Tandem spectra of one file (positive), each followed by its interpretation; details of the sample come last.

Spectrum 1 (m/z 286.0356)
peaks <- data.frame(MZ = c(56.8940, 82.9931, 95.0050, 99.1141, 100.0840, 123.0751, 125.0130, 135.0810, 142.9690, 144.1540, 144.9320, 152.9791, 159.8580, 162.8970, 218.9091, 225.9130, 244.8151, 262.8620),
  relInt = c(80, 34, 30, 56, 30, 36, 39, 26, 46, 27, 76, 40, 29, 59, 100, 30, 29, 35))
No annotation. Elutes at 206 s.

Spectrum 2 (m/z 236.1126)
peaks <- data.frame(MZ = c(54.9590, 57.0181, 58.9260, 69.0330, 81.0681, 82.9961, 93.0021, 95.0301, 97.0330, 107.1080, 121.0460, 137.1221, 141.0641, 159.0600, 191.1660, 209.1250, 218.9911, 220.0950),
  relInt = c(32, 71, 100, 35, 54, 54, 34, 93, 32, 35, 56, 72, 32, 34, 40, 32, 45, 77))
No confident match or formula. Elutes at 207 s.

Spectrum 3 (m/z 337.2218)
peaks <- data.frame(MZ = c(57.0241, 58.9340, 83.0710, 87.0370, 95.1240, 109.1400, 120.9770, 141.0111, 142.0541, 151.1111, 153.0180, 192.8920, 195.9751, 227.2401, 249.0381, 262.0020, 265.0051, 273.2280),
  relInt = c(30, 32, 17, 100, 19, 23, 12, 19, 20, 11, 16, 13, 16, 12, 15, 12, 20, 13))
Unknown. Elutes at 207 s.

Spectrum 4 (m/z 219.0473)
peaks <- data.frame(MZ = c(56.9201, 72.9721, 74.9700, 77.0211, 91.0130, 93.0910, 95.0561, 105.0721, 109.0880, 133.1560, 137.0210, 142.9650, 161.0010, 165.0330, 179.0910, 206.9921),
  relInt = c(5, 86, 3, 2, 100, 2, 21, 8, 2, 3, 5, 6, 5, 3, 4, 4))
Tentative composition C12H11O2S+. This ion alone may not settle the call. Much of the strong signal is not assigned to this ion. Elutes at 208 s.

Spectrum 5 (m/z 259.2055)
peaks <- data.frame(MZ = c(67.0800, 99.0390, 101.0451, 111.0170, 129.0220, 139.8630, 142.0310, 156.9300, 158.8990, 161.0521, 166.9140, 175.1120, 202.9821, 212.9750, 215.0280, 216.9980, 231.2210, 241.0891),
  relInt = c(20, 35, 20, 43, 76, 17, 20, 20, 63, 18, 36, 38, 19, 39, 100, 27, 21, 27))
Unassigned. Elutes at 209 s.

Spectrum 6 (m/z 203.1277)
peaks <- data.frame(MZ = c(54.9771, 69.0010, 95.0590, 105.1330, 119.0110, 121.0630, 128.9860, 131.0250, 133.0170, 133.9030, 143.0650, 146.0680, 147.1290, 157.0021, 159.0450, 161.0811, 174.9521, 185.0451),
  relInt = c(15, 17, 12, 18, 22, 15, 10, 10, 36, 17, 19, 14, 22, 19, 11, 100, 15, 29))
Tentative composition C10H19O4+. Much of the strong signal is not assigned to this ion. Elutes at 210 s.

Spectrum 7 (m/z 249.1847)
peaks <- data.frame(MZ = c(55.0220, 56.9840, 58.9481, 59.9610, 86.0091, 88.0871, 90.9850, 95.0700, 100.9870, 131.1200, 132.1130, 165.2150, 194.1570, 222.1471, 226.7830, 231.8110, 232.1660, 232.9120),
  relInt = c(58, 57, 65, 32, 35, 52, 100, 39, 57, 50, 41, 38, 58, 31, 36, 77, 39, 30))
Tentative composition C16H25O2+. Much of the strong signal is not assigned to this ion. Elutes at 210 s.

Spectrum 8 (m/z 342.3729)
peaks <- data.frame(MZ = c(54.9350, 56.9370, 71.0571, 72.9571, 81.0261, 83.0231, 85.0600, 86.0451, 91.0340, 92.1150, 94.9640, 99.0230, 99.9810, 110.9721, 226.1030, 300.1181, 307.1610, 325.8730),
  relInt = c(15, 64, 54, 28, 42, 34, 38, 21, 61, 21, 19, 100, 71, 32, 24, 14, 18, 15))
Tentative composition C22H48NO+. Much of the strong signal is not assigned to this ion. Elutes at 212 s.

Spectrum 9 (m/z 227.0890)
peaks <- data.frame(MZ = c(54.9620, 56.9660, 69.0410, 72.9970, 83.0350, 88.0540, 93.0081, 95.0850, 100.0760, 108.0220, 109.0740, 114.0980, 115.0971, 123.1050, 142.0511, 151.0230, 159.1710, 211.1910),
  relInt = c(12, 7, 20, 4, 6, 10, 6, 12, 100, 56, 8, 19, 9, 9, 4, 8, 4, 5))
Unknown. Elutes at 212 s.

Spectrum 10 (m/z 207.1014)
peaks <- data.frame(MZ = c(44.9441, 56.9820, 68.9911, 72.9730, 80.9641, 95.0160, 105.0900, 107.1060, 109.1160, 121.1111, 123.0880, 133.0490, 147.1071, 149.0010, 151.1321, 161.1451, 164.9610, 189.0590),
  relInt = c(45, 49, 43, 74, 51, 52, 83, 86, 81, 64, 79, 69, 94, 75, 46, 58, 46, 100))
Tentative composition C12H15O3+. Much of the strong signal is not assigned to this ion. Elutes at 213 s.

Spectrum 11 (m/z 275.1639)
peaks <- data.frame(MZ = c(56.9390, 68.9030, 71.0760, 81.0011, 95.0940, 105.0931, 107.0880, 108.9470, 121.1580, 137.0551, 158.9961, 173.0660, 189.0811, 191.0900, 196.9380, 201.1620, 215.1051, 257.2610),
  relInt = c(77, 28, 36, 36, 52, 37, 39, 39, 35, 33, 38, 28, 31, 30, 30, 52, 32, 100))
Losses from the precursor: C2H2O3 to 201.1620. Elutes at 214 s.

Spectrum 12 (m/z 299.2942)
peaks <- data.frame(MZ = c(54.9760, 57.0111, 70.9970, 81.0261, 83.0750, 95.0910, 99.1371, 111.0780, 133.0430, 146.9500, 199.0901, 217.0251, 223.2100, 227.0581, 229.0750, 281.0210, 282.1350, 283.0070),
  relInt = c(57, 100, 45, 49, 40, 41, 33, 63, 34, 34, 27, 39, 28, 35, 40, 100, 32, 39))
Tentative composition C19H39O2+. Much of the strong signal is not assigned to this ion. Elutes at 216 s.

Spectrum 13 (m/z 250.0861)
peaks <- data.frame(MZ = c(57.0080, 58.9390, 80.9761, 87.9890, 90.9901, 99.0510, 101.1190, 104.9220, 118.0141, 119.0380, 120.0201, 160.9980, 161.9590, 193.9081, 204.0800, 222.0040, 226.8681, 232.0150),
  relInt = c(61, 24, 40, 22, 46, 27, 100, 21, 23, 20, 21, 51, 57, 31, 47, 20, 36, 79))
Losses from the precursor: CH2O2 to 204.0800. Elutes at 216 s.

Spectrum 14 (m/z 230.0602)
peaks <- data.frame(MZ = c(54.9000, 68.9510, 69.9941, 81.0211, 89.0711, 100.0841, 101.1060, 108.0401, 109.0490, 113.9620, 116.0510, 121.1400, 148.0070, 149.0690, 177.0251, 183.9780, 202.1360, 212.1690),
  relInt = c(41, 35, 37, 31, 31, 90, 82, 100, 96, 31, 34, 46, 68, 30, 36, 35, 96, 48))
Unknown. Elutes at 217 s.

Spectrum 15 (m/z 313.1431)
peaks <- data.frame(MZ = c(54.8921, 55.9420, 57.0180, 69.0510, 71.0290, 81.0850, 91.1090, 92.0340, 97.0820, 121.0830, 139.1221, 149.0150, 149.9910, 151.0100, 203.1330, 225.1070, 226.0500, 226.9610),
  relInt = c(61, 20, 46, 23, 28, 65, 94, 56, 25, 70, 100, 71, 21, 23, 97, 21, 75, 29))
Unassigned. Elutes at 219 s.

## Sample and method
Sample origin: Homo sapiens
Acquired on: Orbitrap Eclipse
Preparation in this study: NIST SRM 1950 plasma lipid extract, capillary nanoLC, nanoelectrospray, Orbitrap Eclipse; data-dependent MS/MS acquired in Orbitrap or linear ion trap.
Method: MS/MS in quadrupole linear ion trap
Material: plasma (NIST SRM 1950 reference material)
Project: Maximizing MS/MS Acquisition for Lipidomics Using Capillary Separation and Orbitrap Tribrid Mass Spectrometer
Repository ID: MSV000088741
